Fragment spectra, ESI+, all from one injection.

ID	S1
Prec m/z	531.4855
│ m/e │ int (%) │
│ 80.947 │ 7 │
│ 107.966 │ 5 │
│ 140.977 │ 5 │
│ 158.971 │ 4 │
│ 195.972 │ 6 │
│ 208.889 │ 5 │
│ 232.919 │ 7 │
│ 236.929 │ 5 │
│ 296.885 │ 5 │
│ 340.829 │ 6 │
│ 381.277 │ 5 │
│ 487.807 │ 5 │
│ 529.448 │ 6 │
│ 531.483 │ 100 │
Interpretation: Ion formula C32H64N2NaO2+; adduct and structure open. Another ion of the same compound would help confirm this. RT = 424 s

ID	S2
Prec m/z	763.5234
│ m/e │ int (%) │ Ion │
│ 101.071 │ 100 │ C4H9N2O+ │
│ 102.074 │ 12 │  │
│ 184.075 │ 98 │ C12H10NO+ │
│ 184.105 │ 7 │  │
│ 185.075 │ 17 │  │
│ 216.933 │ 8 │  │
│ 253.148 │ 7 │  │
│ 302.851 │ 7 │  │
│ 433.265 │ 9 │  │
│ 436.285 │ 7 │  │
│ 508.887 │ 8 │  │
│ 760.578 │ 19 │  │
│ 761.546 │ 10 │  │
│ 761.593 │ 16 │  │
Interpretation: Tentatively the lipid PS 33:2 (C39H72NO10P, [M+NH4]+). RT = 380 s

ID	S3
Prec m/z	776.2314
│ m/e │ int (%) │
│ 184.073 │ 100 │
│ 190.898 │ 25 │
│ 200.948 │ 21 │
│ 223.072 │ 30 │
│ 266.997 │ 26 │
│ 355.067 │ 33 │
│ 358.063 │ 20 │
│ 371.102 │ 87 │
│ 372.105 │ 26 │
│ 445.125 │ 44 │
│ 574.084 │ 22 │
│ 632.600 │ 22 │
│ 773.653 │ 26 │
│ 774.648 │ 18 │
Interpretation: No formula scored well. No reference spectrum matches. RT = 385 s

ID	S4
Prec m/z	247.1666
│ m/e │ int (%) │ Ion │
│ 80.947 │ 12 │  │
│ 83.061 │ 7 │ C4H7N2+ │
│ 90.981 │ 9 │  │
│ 124.088 │ 100 │ C6H10N3+ │
│ 125.086 │ 12 │  │
│ 128.966 │ 5 │  │
│ 148.091 │ 8 │  │
│ 165.114 │ 7 │ C8H13N4+ (C4H6N2 lost) │
│ 199.984 │ 4 │  │
│ 204.848 │ 4 │  │
│ 212.874 │ 4 │  │
│ 230.886 │ 4 │  │
│ 245.229 │ 4 │  │
Interpretation: Ion formula probably C12H19N6+. This scan alone may not settle the call. RT = 439 s

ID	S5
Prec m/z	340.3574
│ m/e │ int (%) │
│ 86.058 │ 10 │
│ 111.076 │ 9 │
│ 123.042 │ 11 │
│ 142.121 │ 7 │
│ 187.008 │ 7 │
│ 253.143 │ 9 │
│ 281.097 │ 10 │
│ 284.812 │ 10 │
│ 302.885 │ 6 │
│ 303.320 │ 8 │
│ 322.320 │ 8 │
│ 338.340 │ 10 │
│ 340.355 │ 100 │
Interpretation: Ion formula probably C22H46NO+. This scan alone may not settle the call. RT = 381 s

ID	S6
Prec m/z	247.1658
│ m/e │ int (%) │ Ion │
│ 90.974 │ 8 │  │
│ 124.087 │ 100 │ C6H10N3+ │
│ 125.001 │ 7 │  │
│ 125.094 │ 11 │  │
│ 148.089 │ 14 │  │
│ 165.110 │ 8 │  │
│ 188.038 │ 4 │  │
│ 189.114 │ 17 │ C10H13N4+ (C2H6N2 lost) │
│ 199.993 │ 5 │  │
Interpretation: Ion formula probably C12H19N6+. RT = 405 s

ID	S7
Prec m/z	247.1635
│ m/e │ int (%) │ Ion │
│ 80.950 │ 5 │  │
│ 124.045 │ 8 │  │
│ 124.086 │ 100 │ C6H10N3+ │
│ 125.089 │ 11 │  │
│ 126.155 │ 5 │  │
│ 129.984 │ 9 │  │
│ 148.088 │ 26 │  │
│ 165.115 │ 5 │  │
│ 189.111 │ 12 │ C10H13N4+ (C2H6N2 lost) │
│ 202.095 │ 4 │  │
│ 206.133 │ 4 │  │
│ 213.878 │ 7 │  │
│ 247.162 │ 13 │  │
Interpretation: Ion formula probably C12H19N6+. This scan alone may not settle the call. RT = 407 s

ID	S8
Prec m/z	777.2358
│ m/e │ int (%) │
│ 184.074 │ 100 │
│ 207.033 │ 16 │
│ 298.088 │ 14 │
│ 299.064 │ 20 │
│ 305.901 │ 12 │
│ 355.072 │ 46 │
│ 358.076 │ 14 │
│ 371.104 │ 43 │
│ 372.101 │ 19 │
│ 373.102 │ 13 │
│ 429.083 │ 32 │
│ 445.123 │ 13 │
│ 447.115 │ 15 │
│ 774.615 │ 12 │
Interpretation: Likely siloxane background ion. This scan alone may not settle the call. RT = 382 s

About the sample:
Source: Homo sapiens
Acquired on: maXis
Title: DrugMetabolism
